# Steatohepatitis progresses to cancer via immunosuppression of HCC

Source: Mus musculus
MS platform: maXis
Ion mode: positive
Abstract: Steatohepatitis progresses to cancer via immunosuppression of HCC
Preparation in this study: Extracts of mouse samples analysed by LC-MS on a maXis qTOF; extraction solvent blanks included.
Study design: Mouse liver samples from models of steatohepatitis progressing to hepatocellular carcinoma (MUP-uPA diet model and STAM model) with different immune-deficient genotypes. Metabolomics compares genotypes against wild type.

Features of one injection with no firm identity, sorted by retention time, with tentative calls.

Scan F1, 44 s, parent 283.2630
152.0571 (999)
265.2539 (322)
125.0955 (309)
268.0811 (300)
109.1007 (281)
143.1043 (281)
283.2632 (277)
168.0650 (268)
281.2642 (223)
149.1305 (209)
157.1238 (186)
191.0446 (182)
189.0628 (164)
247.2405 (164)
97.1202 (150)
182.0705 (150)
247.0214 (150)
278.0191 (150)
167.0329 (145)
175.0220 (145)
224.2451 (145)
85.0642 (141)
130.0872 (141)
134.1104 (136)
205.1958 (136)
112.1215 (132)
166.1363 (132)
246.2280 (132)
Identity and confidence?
Best ion formula, uncertain: C18H35O2+. Much of the strong signal is not assigned to this ion.

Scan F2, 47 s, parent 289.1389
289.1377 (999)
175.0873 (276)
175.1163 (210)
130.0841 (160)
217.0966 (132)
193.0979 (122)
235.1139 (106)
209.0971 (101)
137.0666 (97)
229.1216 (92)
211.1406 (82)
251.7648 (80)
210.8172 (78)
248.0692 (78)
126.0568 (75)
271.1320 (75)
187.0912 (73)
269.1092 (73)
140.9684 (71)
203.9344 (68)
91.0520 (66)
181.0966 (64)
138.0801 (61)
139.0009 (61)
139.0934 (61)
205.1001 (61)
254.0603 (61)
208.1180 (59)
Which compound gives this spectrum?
Best ion formula, uncertain: C12H21N2O6+. A better scan would help confirm this.

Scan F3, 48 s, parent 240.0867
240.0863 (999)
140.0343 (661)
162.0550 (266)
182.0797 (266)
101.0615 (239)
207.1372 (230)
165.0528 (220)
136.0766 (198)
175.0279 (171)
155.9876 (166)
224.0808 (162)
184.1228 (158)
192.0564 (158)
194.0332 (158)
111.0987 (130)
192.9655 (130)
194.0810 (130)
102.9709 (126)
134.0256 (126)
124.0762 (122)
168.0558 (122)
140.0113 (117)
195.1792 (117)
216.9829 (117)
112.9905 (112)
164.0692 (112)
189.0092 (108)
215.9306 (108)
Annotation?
Likely formula C11H13NO5 ([M+H]+, ion C11H14NO5+).

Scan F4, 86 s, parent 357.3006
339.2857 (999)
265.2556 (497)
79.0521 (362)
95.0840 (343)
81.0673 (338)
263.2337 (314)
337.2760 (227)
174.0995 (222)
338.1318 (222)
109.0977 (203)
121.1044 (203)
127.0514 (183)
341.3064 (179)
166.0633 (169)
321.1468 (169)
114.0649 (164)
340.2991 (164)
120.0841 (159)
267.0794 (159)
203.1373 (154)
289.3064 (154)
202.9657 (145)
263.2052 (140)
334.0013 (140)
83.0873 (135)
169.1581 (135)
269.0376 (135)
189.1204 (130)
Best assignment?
Best ion formula, uncertain: C21H41O4+. A better scan would help confirm this. Much of the strong signal is not assigned to this ion.

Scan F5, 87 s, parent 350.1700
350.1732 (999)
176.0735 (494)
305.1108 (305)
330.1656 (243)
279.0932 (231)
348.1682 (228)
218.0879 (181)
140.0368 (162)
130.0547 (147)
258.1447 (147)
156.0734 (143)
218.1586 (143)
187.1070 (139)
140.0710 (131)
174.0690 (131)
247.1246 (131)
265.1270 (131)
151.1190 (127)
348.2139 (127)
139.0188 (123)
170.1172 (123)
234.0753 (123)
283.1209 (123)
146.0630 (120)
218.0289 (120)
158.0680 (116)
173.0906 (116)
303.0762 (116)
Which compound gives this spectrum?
Low-mass fragments fit 170.1172 C9H16NO2+, 140.0710 C7H10NO2+.

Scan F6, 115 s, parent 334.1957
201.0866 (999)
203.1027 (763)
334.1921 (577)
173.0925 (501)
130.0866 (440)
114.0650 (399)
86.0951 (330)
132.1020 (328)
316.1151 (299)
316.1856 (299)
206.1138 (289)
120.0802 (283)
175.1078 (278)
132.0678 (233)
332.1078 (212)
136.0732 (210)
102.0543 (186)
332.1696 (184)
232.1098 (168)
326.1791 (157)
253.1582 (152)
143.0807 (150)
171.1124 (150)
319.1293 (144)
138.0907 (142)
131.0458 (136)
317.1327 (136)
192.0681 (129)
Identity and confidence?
Neutral losses: H2O to 316.1856. Low-mass fragments fit 173.0925 C7H13N2O3+, 171.1124 C8H15N2O2+, 132.1020 C6H14NO2+, 130.0866 C6H12NO2+, 120.0802 C8H10N+, 102.0543 C4H8NO2+. Commonly read as 120.0802 (phenylalanine immonium), though other structures fit.

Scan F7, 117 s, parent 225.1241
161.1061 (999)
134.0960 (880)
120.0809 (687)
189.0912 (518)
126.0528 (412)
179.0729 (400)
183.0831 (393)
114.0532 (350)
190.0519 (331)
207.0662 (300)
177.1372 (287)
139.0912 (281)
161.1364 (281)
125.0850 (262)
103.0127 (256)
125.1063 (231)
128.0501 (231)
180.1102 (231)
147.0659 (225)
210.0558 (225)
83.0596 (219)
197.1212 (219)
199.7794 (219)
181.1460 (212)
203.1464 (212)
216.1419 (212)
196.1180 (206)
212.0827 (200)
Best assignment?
Low-mass fragments fit 134.0960 C9H12N+, 120.0809 C8H10N+. Commonly read as 120.0809 (phenylalanine immonium), though other structures fit.

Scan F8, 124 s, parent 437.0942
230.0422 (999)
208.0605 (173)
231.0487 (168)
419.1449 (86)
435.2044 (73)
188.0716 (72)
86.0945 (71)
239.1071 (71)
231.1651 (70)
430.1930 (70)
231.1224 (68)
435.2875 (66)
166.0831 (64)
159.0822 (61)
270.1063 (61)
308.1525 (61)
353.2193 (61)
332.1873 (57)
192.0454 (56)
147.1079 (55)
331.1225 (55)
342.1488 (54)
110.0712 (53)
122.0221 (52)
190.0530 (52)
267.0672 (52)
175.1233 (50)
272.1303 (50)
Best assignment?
Best ion formula, uncertain: C20H18N2NaO8+. A better scan would help confirm this.
Annotated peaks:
- 208.0605 C10H10NO4+
- 230.0422 C10H9NNaO4+
- 231.0487 C9H11O7+
- 239.1071 C16H15O2+
